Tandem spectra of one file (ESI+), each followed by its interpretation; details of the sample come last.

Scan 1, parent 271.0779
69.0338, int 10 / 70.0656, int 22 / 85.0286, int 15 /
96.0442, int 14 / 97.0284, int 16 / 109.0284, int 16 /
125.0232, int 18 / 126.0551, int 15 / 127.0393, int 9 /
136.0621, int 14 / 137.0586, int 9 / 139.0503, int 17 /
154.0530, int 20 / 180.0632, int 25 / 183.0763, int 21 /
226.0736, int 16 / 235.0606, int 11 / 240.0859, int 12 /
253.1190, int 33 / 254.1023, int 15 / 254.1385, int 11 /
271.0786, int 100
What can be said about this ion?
By mass alone: 85.0286 C4H5O2+, 70.0656 C4H8N+. RT = 0.4 min

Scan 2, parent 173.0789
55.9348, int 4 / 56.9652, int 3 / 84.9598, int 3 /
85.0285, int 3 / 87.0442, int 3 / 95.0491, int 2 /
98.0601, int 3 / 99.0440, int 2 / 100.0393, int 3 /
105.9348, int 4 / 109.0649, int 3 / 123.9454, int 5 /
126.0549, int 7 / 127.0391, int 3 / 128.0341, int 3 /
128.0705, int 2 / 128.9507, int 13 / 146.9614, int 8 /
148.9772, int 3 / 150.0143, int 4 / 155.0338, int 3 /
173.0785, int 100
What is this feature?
By mass alone: 128.0341 C5H6NO3+, 100.0393 C4H6NO2+. RT = 0.4 min

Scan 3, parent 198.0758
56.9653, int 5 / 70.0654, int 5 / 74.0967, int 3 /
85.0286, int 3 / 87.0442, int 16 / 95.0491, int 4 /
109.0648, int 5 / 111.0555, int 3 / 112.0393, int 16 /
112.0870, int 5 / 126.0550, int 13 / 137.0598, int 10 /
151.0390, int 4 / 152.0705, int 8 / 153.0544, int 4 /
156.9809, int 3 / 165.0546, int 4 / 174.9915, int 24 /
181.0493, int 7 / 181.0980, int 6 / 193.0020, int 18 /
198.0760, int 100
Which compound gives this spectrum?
Likely calcium adduct ion: CaC3H16N3O4+. Estimated probability 0.56. RT = 0.4 min

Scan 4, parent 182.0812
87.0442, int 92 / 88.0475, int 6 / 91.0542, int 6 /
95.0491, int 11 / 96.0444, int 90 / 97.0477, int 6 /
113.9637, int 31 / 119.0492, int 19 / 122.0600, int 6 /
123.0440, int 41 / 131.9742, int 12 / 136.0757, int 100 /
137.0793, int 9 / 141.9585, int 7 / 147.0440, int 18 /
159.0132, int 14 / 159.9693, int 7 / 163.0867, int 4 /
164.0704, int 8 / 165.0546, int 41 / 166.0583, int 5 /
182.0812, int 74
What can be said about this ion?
Losses from the precursor: NH3 to 165.0546, H2O + NH3 to 147.0440, CH2O2 to 136.0757. Assigned ions: 136.0757 C8H10NO+, 123.0440 C7H7O2+, 96.0444 C5H6NO+, 87.0442 C4H7O2+. [M+H]+ of C9H11NO3; best candidate, uncertain: Tyrosine, NC(Cc1ccc(O)cc1)C(=O)O. Estimated probability 0.67. RT = 0.4 min.
Structure candidates for C9H11NO3 [M+H]+, most likely first: Tyrosine, NC(Cc1ccc(O)cc1)C(=O)O: 0.67 | other: 0.33

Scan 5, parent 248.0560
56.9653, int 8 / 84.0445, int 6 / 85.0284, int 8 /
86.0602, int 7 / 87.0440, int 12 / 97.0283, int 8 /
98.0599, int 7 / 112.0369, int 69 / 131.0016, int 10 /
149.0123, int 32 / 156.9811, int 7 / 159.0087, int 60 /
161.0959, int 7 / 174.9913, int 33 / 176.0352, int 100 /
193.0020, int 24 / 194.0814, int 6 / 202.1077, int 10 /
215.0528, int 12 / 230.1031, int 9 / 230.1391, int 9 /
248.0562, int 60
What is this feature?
By mass alone: 85.0284 C4H5O2+, 84.0445 C4H6NO+. RT = 0.4 min

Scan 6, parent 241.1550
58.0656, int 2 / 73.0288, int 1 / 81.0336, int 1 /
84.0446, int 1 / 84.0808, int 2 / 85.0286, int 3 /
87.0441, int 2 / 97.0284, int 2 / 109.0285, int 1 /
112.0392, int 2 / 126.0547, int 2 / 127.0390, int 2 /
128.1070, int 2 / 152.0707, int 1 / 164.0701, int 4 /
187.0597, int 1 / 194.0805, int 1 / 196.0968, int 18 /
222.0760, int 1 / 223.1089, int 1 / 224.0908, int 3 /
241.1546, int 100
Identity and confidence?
Losses from the precursor: C2H7N to 196.0968. Peaks explained: 196.0968 C10H14NO3+, 164.0701 C9H10NO2+, 85.0286 C4H5O2+, 58.0656 C3H8N+. Ion formula probably C12H21N2O3+. Estimated probability 0.78. RT = 0.4 min

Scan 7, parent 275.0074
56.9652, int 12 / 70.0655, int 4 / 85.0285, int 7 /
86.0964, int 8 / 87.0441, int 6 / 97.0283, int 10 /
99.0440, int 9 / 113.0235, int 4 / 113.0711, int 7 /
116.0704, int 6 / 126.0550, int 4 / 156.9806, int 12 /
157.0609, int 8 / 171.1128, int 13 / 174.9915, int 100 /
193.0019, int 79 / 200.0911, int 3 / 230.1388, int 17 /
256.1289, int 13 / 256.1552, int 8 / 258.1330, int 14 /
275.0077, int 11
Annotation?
Likely metal adduct ion. This scan alone may not settle the call. Estimated probability 0.87. RT = 0.4 min

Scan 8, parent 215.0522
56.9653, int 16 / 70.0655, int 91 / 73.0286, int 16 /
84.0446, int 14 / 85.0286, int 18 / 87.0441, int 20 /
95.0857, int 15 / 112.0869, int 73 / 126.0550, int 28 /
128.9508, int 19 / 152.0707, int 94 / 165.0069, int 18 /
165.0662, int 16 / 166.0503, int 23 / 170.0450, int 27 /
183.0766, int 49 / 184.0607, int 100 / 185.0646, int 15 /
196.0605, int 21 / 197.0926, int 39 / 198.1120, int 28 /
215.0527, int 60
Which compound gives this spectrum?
By mass alone: 87.0441 C4H7O2+, 85.0286 C4H5O2+, 84.0446 C4H6NO+, 73.0286 C3H5O2+. RT = 0.3 min

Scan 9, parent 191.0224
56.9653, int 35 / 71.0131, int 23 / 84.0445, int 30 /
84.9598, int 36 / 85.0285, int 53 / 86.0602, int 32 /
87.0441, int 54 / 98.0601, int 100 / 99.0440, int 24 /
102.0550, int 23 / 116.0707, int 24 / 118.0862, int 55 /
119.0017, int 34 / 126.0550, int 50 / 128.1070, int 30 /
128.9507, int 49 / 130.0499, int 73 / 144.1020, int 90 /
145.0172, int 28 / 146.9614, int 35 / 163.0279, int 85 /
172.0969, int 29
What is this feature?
Losses from the precursor: CO to 163.0279, CH2O2 to 145.0172. By mass alone: 130.0499 C5H8NO3+, 87.0441 C4H7O2+, 86.0602 C4H8NO+, 85.0285 C4H5O2+, 84.0445 C4H6NO+. RT = 0.4 min

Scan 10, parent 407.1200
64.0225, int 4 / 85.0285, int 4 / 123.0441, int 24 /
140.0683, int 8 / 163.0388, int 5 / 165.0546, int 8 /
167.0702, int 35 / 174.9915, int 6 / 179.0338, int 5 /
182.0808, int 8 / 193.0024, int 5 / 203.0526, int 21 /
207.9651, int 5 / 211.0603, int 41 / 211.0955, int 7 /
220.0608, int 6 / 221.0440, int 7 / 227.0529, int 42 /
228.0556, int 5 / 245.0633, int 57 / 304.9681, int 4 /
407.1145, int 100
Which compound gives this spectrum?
By mass alone: 85.0285 C4H5O2+. Formula candidates: C18H23N4O3S2+ 0.12. RT = 0.4 min

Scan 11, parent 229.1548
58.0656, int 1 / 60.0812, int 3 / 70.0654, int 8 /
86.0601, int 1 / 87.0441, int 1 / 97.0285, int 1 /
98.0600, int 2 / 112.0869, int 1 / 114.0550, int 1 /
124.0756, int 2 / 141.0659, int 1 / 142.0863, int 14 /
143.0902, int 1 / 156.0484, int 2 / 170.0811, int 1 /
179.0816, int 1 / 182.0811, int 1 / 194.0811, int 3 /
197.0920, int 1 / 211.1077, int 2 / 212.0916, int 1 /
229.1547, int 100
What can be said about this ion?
Assigned ions: 142.0863 C7H12NO2+, 98.0600 C5H8NO+, 70.0654 C4H8N+, 60.0812 C3H10N+. Likely Tmap, CC(C(=O)N1CCCC1C(=O)[O-])[N+](C)(C)C (C11H21N2O3, [M]+). Estimated probability 0.77. RT = 0.4 min.
Structure candidates for C11H20N2O3 [M]+, most likely first: Tmap, CC(C(=O)N1CCCC1C(=O)[O-])[N+](C)(C)C: 0.77 | other: 0.23

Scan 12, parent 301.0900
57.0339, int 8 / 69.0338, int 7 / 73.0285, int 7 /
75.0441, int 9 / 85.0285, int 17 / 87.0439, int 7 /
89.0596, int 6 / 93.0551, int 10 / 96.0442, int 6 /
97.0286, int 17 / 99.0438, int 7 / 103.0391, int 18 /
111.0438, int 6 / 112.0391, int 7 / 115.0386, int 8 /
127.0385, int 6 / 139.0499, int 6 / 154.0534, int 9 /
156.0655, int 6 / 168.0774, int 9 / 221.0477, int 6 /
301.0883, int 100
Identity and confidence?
By mass alone: 115.0386 C5H7O3+, 103.0391 C4H7O3+, 93.0551 C3H9O3+, 85.0285 C4H5O2+, 75.0441 C3H7O2+. RT = 0.4 min

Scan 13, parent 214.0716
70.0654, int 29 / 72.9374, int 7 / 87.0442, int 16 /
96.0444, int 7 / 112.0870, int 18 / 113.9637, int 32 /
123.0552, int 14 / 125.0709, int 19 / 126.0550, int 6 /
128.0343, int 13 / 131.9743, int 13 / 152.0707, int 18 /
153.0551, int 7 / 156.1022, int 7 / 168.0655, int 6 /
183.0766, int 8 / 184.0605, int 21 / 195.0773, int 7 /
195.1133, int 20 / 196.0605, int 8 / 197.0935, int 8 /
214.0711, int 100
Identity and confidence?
Losses from the precursor: H2O to 196.0605, CH2O to 184.0605, CH2O2 to 168.0655. Fragments: 196.0605 C9H10NO4+, 184.0605 C8H10NO4+, 152.0707 C8H10NO2+, 128.0343 C5H6NO3+, 87.0442 C4H7O2+, 70.0654 C4H8N+. Ion formula probably C9H12NO5+. RT = 0.4 min

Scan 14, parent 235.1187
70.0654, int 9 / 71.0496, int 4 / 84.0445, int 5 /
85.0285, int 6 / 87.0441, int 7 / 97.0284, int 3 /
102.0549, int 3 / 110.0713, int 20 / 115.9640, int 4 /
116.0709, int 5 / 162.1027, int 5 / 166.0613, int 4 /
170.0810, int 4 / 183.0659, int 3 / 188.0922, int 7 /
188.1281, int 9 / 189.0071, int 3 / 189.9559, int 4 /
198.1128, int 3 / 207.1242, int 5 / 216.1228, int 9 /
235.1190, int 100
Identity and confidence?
Losses from the precursor: CO to 207.1242. Assigned ions: 110.0713 C5H8N3+, 70.0654 C4H8N+. [M+H]+ of C11H14N4O2; best candidate, uncertain: Cyclo(his-pro), O=C1C(Cc2cnc[nH]2)N=C(O)C2CCCN12. Estimated probability 0.58. RT = 0.4 min.
Structure candidates for C11H14N4O2 [M+H]+, most likely first: Cyclo(his-pro), O=C1C(Cc2cnc[nH]2)N=C(O)C2CCCN12: 0.58 | other: 0.42

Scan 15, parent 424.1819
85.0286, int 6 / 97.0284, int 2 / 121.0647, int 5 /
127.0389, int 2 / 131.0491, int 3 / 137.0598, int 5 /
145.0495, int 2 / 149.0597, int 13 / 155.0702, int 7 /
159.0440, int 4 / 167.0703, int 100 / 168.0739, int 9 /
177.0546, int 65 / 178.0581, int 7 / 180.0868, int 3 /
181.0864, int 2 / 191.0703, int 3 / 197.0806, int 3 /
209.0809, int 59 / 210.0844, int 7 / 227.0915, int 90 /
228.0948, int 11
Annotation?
Peaks explained: 227.0915 C11H15O5+, 209.0809 C11H13O4+, 177.0546 C10H9O3+, 167.0703 C9H11O3+, 155.0702 C8H11O3+, 149.0597 C9H9O2+. Tentatively COc1cc(C(O)C(CO)OC2OC(CO)C(O)C(O)C2O)cc(OC)c1O or a related isomer (C17H26O11, [M+NH4]+). Estimated probability 0.51. RT = 0.4 min.
Structure candidates for C17H26O11 [M+NH4]+, most likely first: COc1cc(C(O)C(O)CO)cc(OC)c1OC1OC(CO)C(O)C(O)C1O: 0.15 | COc1cc(C(O)C(CO)OC2OC(CO)C(O)C(O)C2O)cc(OC)c1O: 0.13 | COc1cc(C(OC2OC(CO)C(O)C(O)C2O)C(O)CO)cc(OC)c1O: 0.12 | COc1cc(C(O)C(O)COC2OC(CO)C(O)C(O)C2O)cc(OC)c1O: 0.03 | other: 0.57

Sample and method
Species: Homo sapiens
Mass spectrometer: Q Exactive
Method: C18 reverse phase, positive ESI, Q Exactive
Time: day 7
Material: arm skin swab
Extract: ethanol-water (9:1)
